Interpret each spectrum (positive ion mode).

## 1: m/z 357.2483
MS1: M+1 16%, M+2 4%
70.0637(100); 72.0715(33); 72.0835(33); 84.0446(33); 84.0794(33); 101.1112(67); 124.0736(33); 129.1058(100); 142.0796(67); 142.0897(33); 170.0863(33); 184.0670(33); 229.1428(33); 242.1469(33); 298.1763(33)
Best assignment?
Ion formula probably C17H33N4O4+. This spectrum alone may not be enough to confirm it. Retention time: 478 s.

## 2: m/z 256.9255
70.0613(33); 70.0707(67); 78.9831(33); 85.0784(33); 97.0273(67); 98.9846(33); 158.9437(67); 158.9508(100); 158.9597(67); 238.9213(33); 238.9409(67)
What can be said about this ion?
Likely inorganic or metal-containing ion. Confidence 0.65. The spectrum may be mixed. Retention time: 479 s.

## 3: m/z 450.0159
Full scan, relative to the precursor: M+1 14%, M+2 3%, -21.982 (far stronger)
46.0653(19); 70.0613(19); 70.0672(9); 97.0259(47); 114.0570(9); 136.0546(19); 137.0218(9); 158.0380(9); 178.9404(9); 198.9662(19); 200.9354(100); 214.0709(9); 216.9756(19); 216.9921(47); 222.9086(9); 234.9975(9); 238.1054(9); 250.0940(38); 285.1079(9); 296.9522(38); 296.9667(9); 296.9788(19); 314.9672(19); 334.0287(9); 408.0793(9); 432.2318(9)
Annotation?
[M+Na]+ of C10H15N5O10P2; best candidate, uncertain: Adenosine 5'-diphosphate, Nc1ncnc2c1ncn2C1OC(COP(=O)(O)OP(=O)(O)O)C(O)C1O. Confidence 0.56. Retention time: 478 s.
Candidates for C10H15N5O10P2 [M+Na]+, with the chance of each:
  Adenosine 5'-diphosphate, Nc1ncnc2c1ncn2C1OC(COP(=O)(O)OP(=O)(O)O)C(O)C1O (56%)
  Adenosine 3',5'-diphosphate, Nc1ncnc2c1ncn2C1OC(COP(=O)(O)O)C(OP(=O)(O)O)C1O (10%)
  adenosine-2'-5'-diphosphate, Nc1ncnc2c1ncn2C1OC(COP(=O)(O)O)C(O)C1OP(=O)(O)O (5%)
  something else (29%)
Peak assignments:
  97.0259 C3H6NaO2+
  46.0653 C2H8N+

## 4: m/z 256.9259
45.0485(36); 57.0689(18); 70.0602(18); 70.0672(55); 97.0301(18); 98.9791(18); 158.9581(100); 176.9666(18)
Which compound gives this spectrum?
Likely inorganic or metal-containing ion. This scan alone may not settle the call. Confidence 0.78. The spectrum may be mixed. Retention time: 482 s.

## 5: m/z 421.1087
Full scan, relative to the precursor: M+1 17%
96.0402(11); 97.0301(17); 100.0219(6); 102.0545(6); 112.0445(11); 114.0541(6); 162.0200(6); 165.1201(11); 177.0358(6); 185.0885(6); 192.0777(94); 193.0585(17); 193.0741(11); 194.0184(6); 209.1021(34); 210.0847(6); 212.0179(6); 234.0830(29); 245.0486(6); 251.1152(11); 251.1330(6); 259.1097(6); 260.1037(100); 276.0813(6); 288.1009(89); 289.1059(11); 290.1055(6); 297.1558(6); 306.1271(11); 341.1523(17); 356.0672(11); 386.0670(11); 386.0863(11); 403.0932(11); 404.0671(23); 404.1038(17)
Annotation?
C10H28N2NaO10P2+; most likely C5H14NO5P as [2M+Na]+. No structure assigned. Another ion of the same compound would help confirm this. Confidence 0.79. Retention time: 481 s.
Peak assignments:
  209.1021 C8H17O6+
  194.0184 C3H10NNaO5P+
  177.0358 C4H10NaO6+
  114.0541 C5H8NO2+
  102.0545 C4H8NO2+

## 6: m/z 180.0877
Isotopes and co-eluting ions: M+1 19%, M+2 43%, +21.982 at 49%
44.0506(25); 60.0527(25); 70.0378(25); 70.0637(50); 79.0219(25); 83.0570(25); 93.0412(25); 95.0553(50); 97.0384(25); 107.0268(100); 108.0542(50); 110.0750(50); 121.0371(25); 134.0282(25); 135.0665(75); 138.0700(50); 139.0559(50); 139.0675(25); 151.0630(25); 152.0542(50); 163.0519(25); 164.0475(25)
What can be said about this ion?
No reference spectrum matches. Formula: undetermined. Mass differences fit CH3NO to 135.0665. Small ions: 70.0637 C4H8N+, 44.0506 C2H6N+. Commonly read as 70.0637 (proline immonium), though other structures fit. Retention time: 481 s.

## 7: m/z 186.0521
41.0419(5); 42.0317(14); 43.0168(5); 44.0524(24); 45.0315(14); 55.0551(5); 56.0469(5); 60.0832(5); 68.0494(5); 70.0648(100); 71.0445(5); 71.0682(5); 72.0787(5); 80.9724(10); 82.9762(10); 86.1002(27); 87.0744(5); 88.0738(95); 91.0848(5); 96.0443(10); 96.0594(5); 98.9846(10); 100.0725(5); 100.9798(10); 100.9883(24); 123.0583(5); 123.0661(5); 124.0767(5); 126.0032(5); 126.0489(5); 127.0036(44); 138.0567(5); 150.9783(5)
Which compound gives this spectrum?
[M+H]+ of C4H12NO5P; best candidate, uncertain: 2-(2-hydroxyethylamino)ethyl dihydrogen phosphate, O=P(O)(O)OCCNCCO. The spectrum may be mixed. Retention time: 478 s.

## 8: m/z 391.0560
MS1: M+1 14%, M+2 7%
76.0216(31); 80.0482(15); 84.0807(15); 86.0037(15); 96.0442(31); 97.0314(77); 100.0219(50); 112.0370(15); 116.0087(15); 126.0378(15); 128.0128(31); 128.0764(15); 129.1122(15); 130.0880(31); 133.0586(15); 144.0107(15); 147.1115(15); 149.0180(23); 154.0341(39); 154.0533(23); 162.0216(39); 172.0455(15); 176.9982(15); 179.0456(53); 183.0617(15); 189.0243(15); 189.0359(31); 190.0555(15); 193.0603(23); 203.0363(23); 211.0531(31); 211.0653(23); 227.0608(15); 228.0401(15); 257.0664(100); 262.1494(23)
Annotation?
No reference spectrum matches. Formula: undetermined. Small ions: 147.1115 C6H15N2O2+, 129.1122 C5H13N4+, 84.0807 C5H10N+. Commonly read as 84.0807 (lysine or pipecolate immonium), though other structures fit. Retention time: 479 s.

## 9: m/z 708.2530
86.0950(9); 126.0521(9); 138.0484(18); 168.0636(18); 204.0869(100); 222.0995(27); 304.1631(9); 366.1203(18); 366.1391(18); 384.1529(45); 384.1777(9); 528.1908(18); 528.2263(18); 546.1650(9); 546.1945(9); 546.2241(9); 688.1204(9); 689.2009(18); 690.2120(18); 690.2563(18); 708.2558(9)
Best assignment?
C26H46NO21+; most likely C26H45NO21 as [M+H]+. No structure assigned. Confidence 0.72. The spectrum may be mixed. Retention time: 478 s.
Peak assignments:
  708.2558 C26H46NO21+ (precursor)
  546.1650 C19H32NO17+
  528.2263 C21H38NO14+
  528.1908 C20H34NO15+
  384.1529 C14H26NO11+
  366.1391 C14H24NO10+
  366.1203 C17H20NO8+
  204.0869 C8H14NO5+
  86.0950 C5H12N+

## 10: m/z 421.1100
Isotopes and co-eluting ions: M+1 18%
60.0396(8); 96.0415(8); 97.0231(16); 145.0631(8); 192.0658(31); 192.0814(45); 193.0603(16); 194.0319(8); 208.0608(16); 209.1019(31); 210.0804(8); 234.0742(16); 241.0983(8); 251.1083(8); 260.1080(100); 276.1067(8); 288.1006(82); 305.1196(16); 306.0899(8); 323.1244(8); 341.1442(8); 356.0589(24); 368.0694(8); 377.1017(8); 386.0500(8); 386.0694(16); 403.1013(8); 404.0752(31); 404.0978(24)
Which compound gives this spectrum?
C10H28N2NaO10P2+; most likely C5H14NO5P as [2M+Na]+. No structure assigned. Another ion of the same compound would help confirm this. Confidence 0.81. Retention time: 479 s.
Peak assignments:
  403.1013 C10H26N2NaO9P2+ (loss of H2O)
  341.1442 C10H27N2NaO7P+ (loss of HPO3)
  234.0742 C5H17NO7P+
  209.1019 C8H17O6+

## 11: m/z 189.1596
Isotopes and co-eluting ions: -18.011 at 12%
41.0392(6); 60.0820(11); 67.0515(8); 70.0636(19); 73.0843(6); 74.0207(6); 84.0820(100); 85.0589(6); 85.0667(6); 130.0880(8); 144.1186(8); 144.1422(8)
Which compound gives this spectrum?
Ion formula C9H21N2O2+; adduct and structure open. This scan alone may not settle the call. Confidence 0.97. Retention time: 482 s.
Peak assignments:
  84.0820 C5H10N+
  70.0636 C4H8N+
  60.0820 C3H10N+
  41.0392 C3H5+

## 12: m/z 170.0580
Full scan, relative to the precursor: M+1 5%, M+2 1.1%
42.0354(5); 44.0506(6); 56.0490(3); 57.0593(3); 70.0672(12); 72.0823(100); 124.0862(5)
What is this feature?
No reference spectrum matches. Formula: undetermined. Mass differences fit H3PO4 to 72.0823. Small ions: 44.0506 C2H6N+. Retention time: 478 s.

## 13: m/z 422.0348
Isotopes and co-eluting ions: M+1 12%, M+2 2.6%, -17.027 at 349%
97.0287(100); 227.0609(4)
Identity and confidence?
Likely Uridine 5'-diphosphate, O=c1ccn(C2OC(COP(=O)(O)OP(=O)(O)O)C(O)C2O)c(=O)[nH]1 (C9H14N2O12P2, [M+NH4]+). Confidence 0.88. Retention time: 478 s.
Candidates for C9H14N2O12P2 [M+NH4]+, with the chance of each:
  Uridine 5'-diphosphate, O=c1ccn(C2OC(COP(=O)(O)OP(=O)(O)O)C(O)C2O)c(=O)[nH]1 (88%)
  something else (12%)
Peak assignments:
  97.0287 C5H5O2+

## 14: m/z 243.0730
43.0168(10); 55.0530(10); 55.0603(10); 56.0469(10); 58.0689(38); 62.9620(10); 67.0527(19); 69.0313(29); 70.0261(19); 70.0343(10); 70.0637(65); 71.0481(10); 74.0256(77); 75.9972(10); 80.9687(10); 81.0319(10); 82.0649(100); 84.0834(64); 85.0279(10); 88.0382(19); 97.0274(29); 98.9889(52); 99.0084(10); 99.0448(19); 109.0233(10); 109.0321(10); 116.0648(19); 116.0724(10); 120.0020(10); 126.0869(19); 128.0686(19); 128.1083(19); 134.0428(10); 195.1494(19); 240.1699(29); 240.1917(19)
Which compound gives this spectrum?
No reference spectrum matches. Formula: undetermined. Small ions: 99.0084 C4H3O3+, 88.0382 C3H6NO2+, 70.0637 C4H8N+, 55.0530 C4H7+, 43.0168 C2H3O+. Commonly read as 70.0637 (proline immonium), though other structures fit. The spectrum may be mixed. Retention time: 481 s.

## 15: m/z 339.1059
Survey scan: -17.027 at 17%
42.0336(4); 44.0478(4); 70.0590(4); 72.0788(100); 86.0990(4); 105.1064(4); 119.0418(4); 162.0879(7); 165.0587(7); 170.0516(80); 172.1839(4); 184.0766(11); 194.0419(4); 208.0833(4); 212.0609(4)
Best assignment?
Ion formula probably C8H25N2O8P2+. Another ion of the same compound would help confirm this. Some main peaks are unassigned, so the spectrum may be mixed. Retention time: 482 s.

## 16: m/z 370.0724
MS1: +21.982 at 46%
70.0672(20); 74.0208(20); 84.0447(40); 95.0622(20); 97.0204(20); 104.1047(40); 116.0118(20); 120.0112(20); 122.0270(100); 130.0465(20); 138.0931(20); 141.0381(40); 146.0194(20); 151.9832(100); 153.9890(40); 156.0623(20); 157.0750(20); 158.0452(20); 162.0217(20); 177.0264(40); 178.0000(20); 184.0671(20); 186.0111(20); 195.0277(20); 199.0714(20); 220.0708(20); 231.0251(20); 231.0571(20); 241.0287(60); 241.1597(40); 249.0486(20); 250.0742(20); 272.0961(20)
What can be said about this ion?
Ion formula probably C11H20N3O7S2+. This scan alone may not settle the call. Confidence 0.86. Retention time: 481 s.
Peak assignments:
  250.0742 C9H16NO5S+
  220.0708 C10H10N3O3+
  199.0714 C8H11N2O4+
  178.0000 C5H8NO2S2+
  162.0217 C5H8NO3S+
  158.0452 C6H8NO4+
  157.0750 C10H9N2+
  153.9890 C4N3O4+
  146.0194 C3H4N3O4+
  122.0270 C3H8NO2S+
  120.0112 C3H6NO2S+
  84.0447 C4H6NO+

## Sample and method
Organism or sample type: Homo sapiens
Instrument: ABI Sciex 6600 TripleTOF
Strain: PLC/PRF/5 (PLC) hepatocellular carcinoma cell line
Material: Cultured cells
Genotype: circLARP2 knockout
This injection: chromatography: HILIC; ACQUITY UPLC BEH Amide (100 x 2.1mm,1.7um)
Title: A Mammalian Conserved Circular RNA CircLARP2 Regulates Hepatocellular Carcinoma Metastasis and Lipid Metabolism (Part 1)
